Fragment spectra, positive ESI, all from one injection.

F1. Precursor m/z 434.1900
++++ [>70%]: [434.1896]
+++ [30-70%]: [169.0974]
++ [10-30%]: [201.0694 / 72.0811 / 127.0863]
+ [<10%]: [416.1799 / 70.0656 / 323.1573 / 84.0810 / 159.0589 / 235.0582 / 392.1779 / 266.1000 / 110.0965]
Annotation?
Losses from the precursor: H2O to 416.1799. Tentative composition C17H32N5O4S2+. Retention 24 s.

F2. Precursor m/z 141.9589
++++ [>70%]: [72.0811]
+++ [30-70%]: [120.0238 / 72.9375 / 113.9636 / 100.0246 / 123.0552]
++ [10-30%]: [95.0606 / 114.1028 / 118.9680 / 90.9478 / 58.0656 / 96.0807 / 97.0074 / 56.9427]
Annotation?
Probably not a sample metabolite as such: iron adduct ion, FeC3H4NO2+. A better scan would help confirm this. Retention 24 s.

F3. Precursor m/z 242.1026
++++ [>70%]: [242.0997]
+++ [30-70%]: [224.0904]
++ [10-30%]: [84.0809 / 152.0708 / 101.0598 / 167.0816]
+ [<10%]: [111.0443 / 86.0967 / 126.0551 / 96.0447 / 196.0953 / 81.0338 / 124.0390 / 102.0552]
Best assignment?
Losses from the precursor: C6H10O4 to 96.0447. Fragments with one fitting formula: 152.0708 C8H10NO2+, 101.0598 C5H9O2+, 84.0809 C5H10N+. Possible markers: 84.0809 (lysine or pipecolate immonium). Retention 25 s.

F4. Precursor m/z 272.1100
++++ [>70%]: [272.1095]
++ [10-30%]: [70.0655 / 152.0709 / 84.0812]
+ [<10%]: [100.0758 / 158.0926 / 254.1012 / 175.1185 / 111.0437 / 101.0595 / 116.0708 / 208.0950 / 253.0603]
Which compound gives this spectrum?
Losses from the precursor: CH2O2 + H2O to 208.0950. Tentative composition C10H19NNaO6+. This ion alone may not settle the call. Retention 25 s.

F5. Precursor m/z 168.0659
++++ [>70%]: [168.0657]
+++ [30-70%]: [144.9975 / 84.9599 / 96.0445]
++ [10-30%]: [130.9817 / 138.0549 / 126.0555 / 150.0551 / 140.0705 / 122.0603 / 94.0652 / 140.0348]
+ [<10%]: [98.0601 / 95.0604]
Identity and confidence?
Losses from the precursor: H2O to 150.0551, CO to 140.0705, CH2O to 138.0549, C2H2O to 126.0555. Ion formula C8H10NO3+; adduct and structure open. Retention 25 s.

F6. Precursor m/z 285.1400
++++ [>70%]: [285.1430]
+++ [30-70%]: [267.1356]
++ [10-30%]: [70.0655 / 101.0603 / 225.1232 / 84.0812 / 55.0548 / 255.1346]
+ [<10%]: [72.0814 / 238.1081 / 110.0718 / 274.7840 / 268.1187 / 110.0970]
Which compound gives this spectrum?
Fragments with one fitting formula: 84.0812 C5H10N+, 70.0655 C4H8N+, 55.0548 C4H7+. Possible markers: 84.0812 (lysine or pipecolate immonium), 70.0655 (proline immonium). Retention 26 s.

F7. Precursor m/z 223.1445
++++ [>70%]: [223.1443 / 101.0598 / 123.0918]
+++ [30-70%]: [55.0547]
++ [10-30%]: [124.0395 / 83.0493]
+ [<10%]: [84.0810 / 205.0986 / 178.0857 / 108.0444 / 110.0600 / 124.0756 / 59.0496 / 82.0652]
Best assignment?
Tentative composition C12H19N2O2+. Retention 26 s.

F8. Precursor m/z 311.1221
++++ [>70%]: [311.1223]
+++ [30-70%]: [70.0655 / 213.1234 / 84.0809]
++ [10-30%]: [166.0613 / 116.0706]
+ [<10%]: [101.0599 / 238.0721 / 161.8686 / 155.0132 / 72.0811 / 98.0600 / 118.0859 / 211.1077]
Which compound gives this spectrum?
Fragments with one fitting formula: 116.0706 C5H10NO2+, 84.0809 C5H10N+, 70.0655 C4H8N+. Possible markers: 84.0809 (lysine or pipecolate immonium), 70.0655 (proline immonium). Retention 26 s.

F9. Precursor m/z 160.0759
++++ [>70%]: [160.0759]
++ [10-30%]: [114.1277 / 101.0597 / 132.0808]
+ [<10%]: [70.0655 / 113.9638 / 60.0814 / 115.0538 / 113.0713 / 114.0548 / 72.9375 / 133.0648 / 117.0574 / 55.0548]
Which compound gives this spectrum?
Losses from the precursor: HCN to 133.0648, CO to 132.0808, CH3NO to 115.0538. C10H10NO+; most likely C10H9NO as [M+H]+. No structure assigned. Retention 27 s.

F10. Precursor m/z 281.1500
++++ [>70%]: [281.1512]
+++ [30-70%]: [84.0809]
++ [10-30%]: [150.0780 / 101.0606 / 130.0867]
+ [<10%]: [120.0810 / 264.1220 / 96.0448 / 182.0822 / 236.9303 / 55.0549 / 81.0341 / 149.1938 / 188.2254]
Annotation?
Tentative composition C14H21N2O4+. This ion alone may not settle the call. Retention 27 s.

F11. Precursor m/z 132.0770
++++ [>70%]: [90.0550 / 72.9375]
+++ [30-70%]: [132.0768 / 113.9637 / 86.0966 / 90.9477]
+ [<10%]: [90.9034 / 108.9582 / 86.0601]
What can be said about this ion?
Likely Creatine, CN(CC(=O)O)C(=N)N (C4H9N3O2, [M+H]+). Much of the strong signal is not assigned to this ion. Retention 27 s.

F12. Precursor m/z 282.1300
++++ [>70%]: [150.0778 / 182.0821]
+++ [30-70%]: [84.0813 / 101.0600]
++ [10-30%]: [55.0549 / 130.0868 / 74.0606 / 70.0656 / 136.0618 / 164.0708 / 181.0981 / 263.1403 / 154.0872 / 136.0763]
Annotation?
Fragments with one fitting formula: 150.0778 C6H8N5+, 101.0600 C5H9O2+, 84.0813 C5H10N+. Possible markers: 84.0813 (lysine or pipecolate immonium). Retention 28 s.

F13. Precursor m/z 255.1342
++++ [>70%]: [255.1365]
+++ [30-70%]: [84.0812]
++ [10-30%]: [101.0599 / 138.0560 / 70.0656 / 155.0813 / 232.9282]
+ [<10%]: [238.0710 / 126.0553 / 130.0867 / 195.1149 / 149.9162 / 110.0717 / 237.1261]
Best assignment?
Fragments with one fitting formula: 101.0599 C5H9O2+, 84.0812 C5H10N+, 70.0656 C4H8N+. Possible markers: 84.0812 (lysine or pipecolate immonium), 70.0656 (proline immonium). Ranked ion formulas (unconfirmed): C12H19N2O4+ (score 0.81, explains 44%). Top candidate: [M+H]+ of C12H18N2O4. Retention 28 s.

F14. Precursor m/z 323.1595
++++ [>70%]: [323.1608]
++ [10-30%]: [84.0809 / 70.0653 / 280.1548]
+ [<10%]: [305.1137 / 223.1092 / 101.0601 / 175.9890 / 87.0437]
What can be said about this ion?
Losses from the precursor: HNCO to 280.1548. Fragments with one fitting formula: 101.0601 C5H9O2+, 84.0809 C5H10N+, 70.0653 C4H8N+. Possible markers: 84.0809 (lysine or pipecolate immonium), 70.0653 (proline immonium). Ranked ion formulas (unconfirmed): C16H23N2O5+ (score 0.22, explains 68%). Retention 29 s.

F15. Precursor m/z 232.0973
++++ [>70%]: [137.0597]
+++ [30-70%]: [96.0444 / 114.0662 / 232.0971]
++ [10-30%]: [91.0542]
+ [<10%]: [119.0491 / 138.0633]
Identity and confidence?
Tentative composition C13H14NO3+. Retention 29 s.
Candidates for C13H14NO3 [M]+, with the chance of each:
  Oc1ccc[n+](CCc2ccc(O)c(O)c2)c1 (in silico) (18%)
  none of these (82%)

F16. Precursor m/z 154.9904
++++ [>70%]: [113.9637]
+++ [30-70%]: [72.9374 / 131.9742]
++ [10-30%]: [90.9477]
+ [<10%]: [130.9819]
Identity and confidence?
Reads as inorganic or metal-containing ion. Retention 30 s.

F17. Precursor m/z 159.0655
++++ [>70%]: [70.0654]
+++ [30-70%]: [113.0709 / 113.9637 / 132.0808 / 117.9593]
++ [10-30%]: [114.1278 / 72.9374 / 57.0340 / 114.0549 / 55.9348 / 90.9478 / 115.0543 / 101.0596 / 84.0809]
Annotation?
Fragments with one fitting formula: 114.0549 C5H8NO2+, 113.0709 C5H9N2O+, 57.0340 C3H5O+. Retention 30 s.

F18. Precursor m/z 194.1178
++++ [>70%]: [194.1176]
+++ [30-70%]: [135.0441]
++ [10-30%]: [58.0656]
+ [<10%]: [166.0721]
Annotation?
Losses from the precursor: C3H9N to 135.0441. [M]+ of C11H16NO2; best candidate, uncertain: (4-carboxyphenyl)methyl-trimethylazanium, C[N+](C)(C)Cc1ccc(C(=O)O)cc1. Retention 31 s.
Candidates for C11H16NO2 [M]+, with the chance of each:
  (4-carboxyphenyl)methyl-trimethylazanium, C[N+](C)(C)Cc1ccc(C(=O)O)cc1 (57%)
  (3-carboxyphenyl)methyl-trimethylazanium, C[N+](C)(C)Cc1cccc(C(=O)O)c1 (6%)
  none of these (37%)

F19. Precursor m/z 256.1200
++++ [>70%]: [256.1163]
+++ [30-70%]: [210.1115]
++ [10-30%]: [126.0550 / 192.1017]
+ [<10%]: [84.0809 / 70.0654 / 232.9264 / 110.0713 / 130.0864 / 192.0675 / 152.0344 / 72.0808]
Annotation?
Fragments with one fitting formula: 110.0713 C5H8N3+, 84.0809 C5H10N+, 70.0654 C4H8N+. Possible markers: 84.0809 (lysine or pipecolate immonium). Ranked ion formulas (unconfirmed): C10H15FN5O2+ (score 0.10, explains 87%). Retention 31 s.

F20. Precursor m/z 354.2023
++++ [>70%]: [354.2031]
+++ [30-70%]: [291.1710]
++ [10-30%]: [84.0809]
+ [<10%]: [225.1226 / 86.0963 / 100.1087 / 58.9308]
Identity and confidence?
Tentative composition C17H28N3O5+. Class: Carboxylic acids and derivatives. Retention 32 s.

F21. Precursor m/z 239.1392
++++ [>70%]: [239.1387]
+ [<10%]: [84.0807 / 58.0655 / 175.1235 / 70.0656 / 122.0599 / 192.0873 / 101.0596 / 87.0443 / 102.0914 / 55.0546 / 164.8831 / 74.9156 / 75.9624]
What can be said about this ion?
Losses from the precursor: CH2O2 + H2O to 175.1235. Tentative composition C12H19N2O3+. Retention 33 s.

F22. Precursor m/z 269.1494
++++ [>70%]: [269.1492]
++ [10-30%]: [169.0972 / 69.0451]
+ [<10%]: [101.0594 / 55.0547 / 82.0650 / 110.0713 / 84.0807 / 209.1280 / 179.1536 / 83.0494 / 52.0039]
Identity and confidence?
Losses from the precursor: C2H4O2 to 209.1280. Tentative composition C13H21N2O4+. This ion alone may not settle the call. Retention 33 s.

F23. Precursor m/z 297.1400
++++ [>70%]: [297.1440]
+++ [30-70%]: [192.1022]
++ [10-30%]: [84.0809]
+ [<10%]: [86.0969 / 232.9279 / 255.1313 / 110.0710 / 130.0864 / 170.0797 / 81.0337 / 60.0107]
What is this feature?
Fragments with one fitting formula: 130.0864 C6H12NO2+, 86.0969 C5H12N+, 84.0809 C5H10N+. Possible markers: 86.0969 (leucine or isoleucine immonium), 84.0809 (lysine or pipecolate immonium). Retention 34 s.

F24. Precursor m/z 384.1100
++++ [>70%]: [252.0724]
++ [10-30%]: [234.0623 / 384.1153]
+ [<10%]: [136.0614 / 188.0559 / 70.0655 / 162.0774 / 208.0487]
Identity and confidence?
Fragments with one fitting formula: 162.0774 C7H8N5+, 70.0655 C4H8N+. Retention 34 s.

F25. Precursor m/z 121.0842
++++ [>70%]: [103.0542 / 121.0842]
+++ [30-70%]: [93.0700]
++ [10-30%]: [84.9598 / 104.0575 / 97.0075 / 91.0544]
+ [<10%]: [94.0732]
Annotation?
Ion formula C8H10N+; adduct and structure open. The selected precursor is its M+1 isotope peak. Retention 35 s.

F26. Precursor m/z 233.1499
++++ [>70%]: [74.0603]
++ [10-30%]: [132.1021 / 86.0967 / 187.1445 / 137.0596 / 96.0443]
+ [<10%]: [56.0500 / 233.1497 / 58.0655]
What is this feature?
Losses from the precursor: CH2O2 to 187.1445. C10H21N2O4+; most likely C10H20N2O4 as [M+H]+. No structure assigned. Class: Carboxylic acids and derivatives. Retention 36 s.
Candidates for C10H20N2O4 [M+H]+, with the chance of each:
  Threonylleucine, CC(C)CC(NC(=O)C(N)C(C)O)C(=O)O (30%)
  Thr-Ile, CCC(C)C(NC(=O)C(N)C(C)O)C(=O)O (10%)
  none of these (60%)

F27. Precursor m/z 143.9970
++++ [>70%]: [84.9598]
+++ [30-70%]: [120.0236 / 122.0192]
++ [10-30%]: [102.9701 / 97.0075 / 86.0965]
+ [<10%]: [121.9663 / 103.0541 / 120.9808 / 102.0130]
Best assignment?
Reads as inorganic or metal-containing ion. A better scan would help confirm this. Retention 36 s.

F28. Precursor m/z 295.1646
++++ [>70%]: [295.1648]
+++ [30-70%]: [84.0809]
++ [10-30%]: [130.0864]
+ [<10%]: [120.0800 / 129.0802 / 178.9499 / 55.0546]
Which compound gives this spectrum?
Tentative composition C15H23N2O4+. A better scan would help confirm this. Retention 38 s.

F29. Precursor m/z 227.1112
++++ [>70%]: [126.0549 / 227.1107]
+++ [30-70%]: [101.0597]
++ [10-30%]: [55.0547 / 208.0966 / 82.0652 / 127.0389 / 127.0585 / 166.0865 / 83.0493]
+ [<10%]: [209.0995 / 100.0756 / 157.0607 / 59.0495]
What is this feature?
C11H16NO4+; most likely C11H15NO4 as [M+H]+. No structure assigned. The selected precursor is its M+1 isotope peak. Retention 39 s.

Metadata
Organism or sample type: Rattus
MS platform: Q Exactive
Preparation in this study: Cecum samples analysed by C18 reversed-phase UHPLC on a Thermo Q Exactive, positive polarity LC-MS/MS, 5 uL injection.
Material: cecum
Method: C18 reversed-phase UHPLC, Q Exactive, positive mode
Dataset: SEED - Rat Cecum
Accession: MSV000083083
